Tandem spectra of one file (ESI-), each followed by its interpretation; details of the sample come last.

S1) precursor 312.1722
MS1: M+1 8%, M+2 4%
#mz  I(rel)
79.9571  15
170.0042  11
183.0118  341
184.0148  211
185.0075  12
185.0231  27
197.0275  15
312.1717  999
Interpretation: Likely formula C17H28O3S ([M-H]-, ion C17H27O3S-). The selected precursor is its M+1 isotope peak. (p = 0.93). tR 10.4 min. CE 35.

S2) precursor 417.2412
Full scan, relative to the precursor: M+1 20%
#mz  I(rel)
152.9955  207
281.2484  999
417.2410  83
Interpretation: [M-H]- of C21H39O6P; a weak lead is CPA(18:1(9Z)/0:0), CCCCCCCCC=CCCCCCCCC(=O)OCC1COP(=O)(O)O1 or something close to it. (p = 0.66). tR 10.4 min. CE 35.
Fragment ions: 152.9955: C3H6O5P- | 281.2484: C18H33O2- | 417.2410: C21H38O6P- (precursor)
Possible structures for C21H39O6P [M-H]- (probability): CPA(18:1(9Z)/0:0), CCCCCCCCC=CCCCCCCCC(=O)OCC1COP(=O)(O)O1 (0.66) | not listed (0.34)

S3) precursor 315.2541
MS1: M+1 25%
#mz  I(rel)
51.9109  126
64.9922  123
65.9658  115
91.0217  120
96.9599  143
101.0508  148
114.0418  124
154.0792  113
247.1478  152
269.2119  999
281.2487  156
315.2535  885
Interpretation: Ion formula probably C18H35O4-. May be an in-source fragment. tR 10.4 min. CE 35.

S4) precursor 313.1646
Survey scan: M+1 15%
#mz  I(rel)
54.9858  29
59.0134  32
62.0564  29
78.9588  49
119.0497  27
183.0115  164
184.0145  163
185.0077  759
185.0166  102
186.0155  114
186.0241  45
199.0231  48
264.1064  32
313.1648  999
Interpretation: Ion formula probably C17H27O3S-. The selected precursor is its M+2 isotope peak. tR 10.4 min. CE 35.

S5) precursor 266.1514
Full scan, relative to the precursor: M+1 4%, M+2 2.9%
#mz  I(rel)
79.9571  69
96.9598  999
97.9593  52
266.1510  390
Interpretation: Likely Dodecyl sulfate, CCCCCCCCCCCCOS(=O)(=O)O or a close isomer (C12H26O4S, [M-H]-). The selected precursor is its M+1 isotope peak. (p = 0.74). tR 10.4 min. CE 35.

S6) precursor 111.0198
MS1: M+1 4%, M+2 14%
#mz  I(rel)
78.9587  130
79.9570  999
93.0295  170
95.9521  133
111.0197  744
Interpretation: Likely inorganic or metal-containing ion. (p = 0.80). tR 10.4 min. CE 35.

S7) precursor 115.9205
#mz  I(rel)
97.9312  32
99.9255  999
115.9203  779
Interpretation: Likely inorganic or metal-containing ion. A better scan would help confirm this. (p = 0.78). tR 10.4 min. CE 35.

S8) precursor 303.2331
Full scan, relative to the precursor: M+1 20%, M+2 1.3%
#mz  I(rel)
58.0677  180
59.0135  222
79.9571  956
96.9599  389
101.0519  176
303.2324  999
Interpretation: Ion formula probably C20H31O2-. A better scan would help confirm this. tR 10.4 min. CE 35.

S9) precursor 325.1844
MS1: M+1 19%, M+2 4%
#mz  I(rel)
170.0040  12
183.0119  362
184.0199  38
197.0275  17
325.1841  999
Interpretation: [M-H]- of C18H30O3S; a weak lead is 4-dodecan-6-ylbenzenesulfonic acid, CCCCCCC(CCCCC)c1ccc(S(=O)(=O)O)cc1 or something close to it. Likely class: Benzene and substituted derivatives. (p = 0.52). tR 10.4 min. CE 35.
Fragment ions: 183.0119: C8H7O3S- | 184.0199: C8H8O3S-• | 197.0275: C9H9O3S- | 325.1841: C18H29O3S- (precursor)
Possible structures for C18H30O3S [M-H]- (probability): 4-dodecan-3-ylbenzenesulfonic acid, CCCCCCCCCC(CC)c1ccc(S(=O)(=O)O)cc1 (0.30) | 4-dodecan-2-ylbenzenesulfonic acid, CCCCCCCCCCC(C)c1ccc(S(=O)(=O)O)cc1 (0.09) | 4-dodecan-6-ylbenzenesulfonic acid, CCCCCCC(CCCCC)c1ccc(S(=O)(=O)O)cc1 (0.03) | 4-(4,6,8-trimethylnonan-3-yl)benzenesulfonic acid, CCC(c1ccc(S(=O)(=O)O)cc1)C(C)CC(C)CC(C)C (0.03) | not listed (0.55)

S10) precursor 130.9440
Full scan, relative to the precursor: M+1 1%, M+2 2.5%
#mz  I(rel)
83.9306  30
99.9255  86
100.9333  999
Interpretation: Likely inorganic or metal-containing ion. (p = 0.80). tR 10.4 min. CE 35.

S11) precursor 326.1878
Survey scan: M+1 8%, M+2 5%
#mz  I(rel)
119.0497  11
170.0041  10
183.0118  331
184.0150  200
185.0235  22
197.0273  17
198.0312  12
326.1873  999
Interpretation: Likely formula C18H30O3S ([M-H]-, ion C18H29O3S-). Likely class: Benzene and substituted derivatives. The selected precursor is its M+1 isotope peak. (p = 0.93). tR 10.4 min. CE 35.

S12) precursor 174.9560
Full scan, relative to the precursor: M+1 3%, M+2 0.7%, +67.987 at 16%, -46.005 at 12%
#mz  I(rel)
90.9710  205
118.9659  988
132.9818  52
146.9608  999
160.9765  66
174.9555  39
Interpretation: Probably not a sample metabolite as such: calcium adduct ion, CaC3H3O6-. (p = 0.89). tR 10.4 min. CE 35.

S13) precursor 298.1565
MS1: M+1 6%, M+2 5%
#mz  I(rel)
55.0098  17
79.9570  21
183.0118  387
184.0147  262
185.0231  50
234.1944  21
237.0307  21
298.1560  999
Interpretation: Likely formula C16H26O3S ([M-H]-, ion C16H25O3S-). The selected precursor is its M+1 isotope peak. (p = 0.93). tR 10.4 min. CE 35.

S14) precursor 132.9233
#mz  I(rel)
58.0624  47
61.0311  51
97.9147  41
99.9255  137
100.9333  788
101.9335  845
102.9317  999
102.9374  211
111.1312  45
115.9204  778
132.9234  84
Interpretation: Likely inorganic or metal-containing ion. (p = 0.80). tR 10.4 min. CE 35.

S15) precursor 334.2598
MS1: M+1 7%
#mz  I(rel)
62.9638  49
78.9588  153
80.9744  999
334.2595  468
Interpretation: Likely formula C18H39O3P ([M-H]-, ion C18H38O3P-). The selected precursor is its M+1 isotope peak. (p = 0.88). tR 10.4 min. CE 35.

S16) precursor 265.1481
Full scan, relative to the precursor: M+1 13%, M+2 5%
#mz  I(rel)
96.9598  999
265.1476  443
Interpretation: Likely Dodecyl sulfate, CCCCCCCCCCCCOS(=O)(=O)O or a close isomer (C12H26O4S, [M-H]-). Likely class: Organic sulfuric acids and derivatives. (p = 0.71). tR 10.4 min. CE 35.
Fragment ions: 96.9598: HO4S- | 265.1476: C12H25O4S- (precursor)
Possible structures for C12H26O4S [M-H]- (probability): Dodecyl sulfate, CCCCCCCCCCCCOS(=O)(=O)O (0.71) | not listed (0.29)

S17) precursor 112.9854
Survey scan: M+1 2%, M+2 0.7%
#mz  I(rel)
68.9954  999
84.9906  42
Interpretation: [M-H]- of C2HF3O2; best candidate, uncertain: Trifluoroacetic acid, O=C(O)C(F)(F)F. (p = 0.54). tR 10.4 min. CE 35.
Fragment ions: 68.9954: CF3- (loss of CO2) | 84.9906: CF3O- (loss of CO)
Possible structures for C2HF3O2 [M-H]- (probability): Trifluoroacetic acid, O=C(O)C(F)(F)F (0.54) | not listed (0.46)

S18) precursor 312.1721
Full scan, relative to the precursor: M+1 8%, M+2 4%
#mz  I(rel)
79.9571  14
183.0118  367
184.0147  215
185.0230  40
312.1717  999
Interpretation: Likely formula C17H28O3S ([M-H]-, ion C17H27O3S-). The selected precursor is its M+1 isotope peak. (p = 0.93). tR 10.4 min. CE 35.

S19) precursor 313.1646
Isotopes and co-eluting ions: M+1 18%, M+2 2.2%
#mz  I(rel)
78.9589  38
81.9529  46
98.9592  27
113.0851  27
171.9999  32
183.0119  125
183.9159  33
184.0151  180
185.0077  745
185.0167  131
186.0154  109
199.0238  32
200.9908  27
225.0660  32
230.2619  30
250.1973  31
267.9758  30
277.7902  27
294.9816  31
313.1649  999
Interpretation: Ion formula probably C17H27O3S-. The selected precursor is its M+2 isotope peak. tR 10.5 min. CE 35.

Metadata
Organism or sample type: Homo sapiens
Instrument: Thermo Fusion Tribrid Orbitrap
Preparation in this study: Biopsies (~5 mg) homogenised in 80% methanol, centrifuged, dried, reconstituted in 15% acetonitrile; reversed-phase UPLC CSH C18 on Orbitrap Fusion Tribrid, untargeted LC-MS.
Clinical group: non-IBD control
Treatment: none (non-IBD control)
Material: colon biopsy
This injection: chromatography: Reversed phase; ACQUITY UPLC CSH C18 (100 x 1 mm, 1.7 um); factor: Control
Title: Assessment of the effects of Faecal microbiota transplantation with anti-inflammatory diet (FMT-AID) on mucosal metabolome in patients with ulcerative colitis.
